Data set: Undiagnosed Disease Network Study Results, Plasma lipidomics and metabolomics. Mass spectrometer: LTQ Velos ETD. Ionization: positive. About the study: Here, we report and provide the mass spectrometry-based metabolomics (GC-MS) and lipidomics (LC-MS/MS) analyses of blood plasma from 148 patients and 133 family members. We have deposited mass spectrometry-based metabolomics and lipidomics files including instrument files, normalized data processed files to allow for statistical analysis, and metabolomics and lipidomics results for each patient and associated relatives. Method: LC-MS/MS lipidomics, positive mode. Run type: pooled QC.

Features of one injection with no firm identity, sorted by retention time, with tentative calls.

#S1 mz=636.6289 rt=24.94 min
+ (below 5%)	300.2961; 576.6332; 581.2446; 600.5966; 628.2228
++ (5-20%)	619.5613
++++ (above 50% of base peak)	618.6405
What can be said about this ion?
Ion formula C41H82NO3+; adduct and structure open. This scan alone may not settle the call. Some main peaks are unassigned, so the spectrum may be mixed.

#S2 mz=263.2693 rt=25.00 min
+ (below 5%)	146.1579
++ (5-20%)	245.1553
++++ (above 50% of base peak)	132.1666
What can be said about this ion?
Ion formula probably C14H35N2O2+. This scan alone may not settle the call. Some main peaks are unassigned, so the spectrum may be mixed.

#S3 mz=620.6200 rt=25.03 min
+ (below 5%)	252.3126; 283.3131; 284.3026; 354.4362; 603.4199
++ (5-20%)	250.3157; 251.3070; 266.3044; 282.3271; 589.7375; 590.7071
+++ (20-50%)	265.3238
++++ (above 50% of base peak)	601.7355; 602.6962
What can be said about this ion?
Likely inorganic or metal-containing ion.

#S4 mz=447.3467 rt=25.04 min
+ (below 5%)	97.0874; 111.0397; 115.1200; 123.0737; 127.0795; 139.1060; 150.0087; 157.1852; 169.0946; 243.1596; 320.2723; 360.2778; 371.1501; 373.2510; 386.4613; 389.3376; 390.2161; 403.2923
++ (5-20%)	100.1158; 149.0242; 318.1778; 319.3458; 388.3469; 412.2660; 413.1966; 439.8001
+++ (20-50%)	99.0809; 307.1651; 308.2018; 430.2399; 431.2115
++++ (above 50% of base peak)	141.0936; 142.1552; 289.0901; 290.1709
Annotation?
Ion formula probably C28H47O4+. Some main peaks are unassigned, so the spectrum may be mixed.

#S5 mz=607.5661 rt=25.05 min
+ (below 5%)	96.0888; 98.1044; 110.1045; 124.1203; 125.1326 [C9H17+]; 151.1484 [C11H19+]; 165.1641 [C12H21+]; 179.1798; 193.1955; 249.2582 [C18H33+]; 268.2723; 495.2680
++ (5-20%)	97.1011 [C7H13+]; 111.1168 [C8H15+]; 123.1170 [C9H15+]; 137.1328 [C10H17+]; 267.2687 [C18H35O+]
+++ (20-50%)	95.0854 [C7H11+]; 109.1012 [C8H13+]
++++ (above 50% of base peak)	607.5665 [C39H75O4+ (precursor)]
Which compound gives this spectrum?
Ion formula C39H75O4+; adduct and structure open. Class: Glycerolipids.

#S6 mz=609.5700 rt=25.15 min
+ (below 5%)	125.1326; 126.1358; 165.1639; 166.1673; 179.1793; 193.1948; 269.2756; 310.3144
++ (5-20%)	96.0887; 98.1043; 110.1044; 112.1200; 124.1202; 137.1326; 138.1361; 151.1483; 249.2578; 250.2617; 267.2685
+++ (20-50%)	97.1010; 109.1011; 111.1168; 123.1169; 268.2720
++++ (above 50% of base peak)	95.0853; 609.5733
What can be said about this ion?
Ion formula probably C39H75O4+. The selected precursor is its M+2 isotope peak.

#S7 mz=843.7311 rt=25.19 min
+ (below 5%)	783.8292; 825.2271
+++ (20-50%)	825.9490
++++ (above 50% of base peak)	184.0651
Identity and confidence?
Lipid SM 44:1;O2 (C49H99N2O6P, [M+H]+); chains and positions are not fixed. This scan alone may not settle the call.

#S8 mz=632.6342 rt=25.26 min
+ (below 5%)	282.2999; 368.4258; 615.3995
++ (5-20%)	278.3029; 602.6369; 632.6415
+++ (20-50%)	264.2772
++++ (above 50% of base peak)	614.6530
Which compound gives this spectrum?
Ion formula probably C42H82NO2+. This scan alone may not settle the call. Some main peaks are unassigned, so the spectrum may be mixed.

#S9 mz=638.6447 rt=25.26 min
+ (below 5%)	270.2796
++ (5-20%)	266.2845 [C18H36N+]; 283.2636 [C18H35O2+]; 302.3057 [C18H40NO2+]; 311.2946 [C20H39O2+]; 354.3736 [C23H48NO+]; 602.6244 [C41H80NO+ loss of 2 H2O]
+++ (20-50%)	284.2952 [C18H38NO+]
++++ (above 50% of base peak)	620.6343 [C41H82NO2+ loss of H2O]
Identity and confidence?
Likely the lipid Cer 41:0;O2 (C41H83NO3, [M+H]+).

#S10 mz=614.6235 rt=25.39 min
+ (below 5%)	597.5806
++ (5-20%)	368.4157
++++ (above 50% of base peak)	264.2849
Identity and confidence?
Ion formula probably C42H80NO+. Another ion of the same compound would help confirm this. Some main peaks are unassigned, so the spectrum may be mixed.

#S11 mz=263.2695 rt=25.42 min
+ (below 5%)	104.9923
++++ (above 50% of base peak)	132.1385 [C7H18NO+ loss of C7H17NO]
Annotation?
Ion formula probably C14H35N2O2+.

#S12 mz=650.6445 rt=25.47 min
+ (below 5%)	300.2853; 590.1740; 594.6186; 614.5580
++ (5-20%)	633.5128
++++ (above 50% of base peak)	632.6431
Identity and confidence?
Ion formula C42H84NO3+; adduct and structure open. This scan alone may not settle the call.

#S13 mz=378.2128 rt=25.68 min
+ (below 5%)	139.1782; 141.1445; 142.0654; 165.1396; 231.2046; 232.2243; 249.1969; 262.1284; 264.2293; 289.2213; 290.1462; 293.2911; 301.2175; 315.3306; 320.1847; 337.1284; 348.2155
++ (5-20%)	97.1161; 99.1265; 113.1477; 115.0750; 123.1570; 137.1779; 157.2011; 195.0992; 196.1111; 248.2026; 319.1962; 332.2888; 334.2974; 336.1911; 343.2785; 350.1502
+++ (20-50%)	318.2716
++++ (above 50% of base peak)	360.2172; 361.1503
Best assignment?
Ion formula probably C17H32NO8+. This scan alone may not settle the call.

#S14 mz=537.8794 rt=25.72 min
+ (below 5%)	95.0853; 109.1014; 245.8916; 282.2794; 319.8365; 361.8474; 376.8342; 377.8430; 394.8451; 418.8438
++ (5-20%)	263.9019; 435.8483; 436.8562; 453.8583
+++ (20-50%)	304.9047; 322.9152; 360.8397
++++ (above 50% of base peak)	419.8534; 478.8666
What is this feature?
Likely inorganic or metal-containing ion.

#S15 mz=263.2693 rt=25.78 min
+ (below 5%)	104.9923; 245.2261
++++ (above 50% of base peak)	132.1384 [C7H18NO+ loss of C7H17NO]
What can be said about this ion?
Ion formula probably C14H35N2O2+.

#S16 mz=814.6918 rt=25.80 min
+ (below 5%)	184.0385; 515.4748; 521.4077; 545.4395
++ (5-20%)	517.4141 [C32H55NO4+•]; 543.4387 [C35H59O4+]; 571.4800; 573.4995; 599.4984; 779.6953; 797.0859
+++ (20-50%)	519.4521; 597.4997
++++ (above 50% of base peak)	797.6937 [C51H91NO5+•]
What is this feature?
Ion formula probably C51H92NO6+. Class: Glycerolipids.
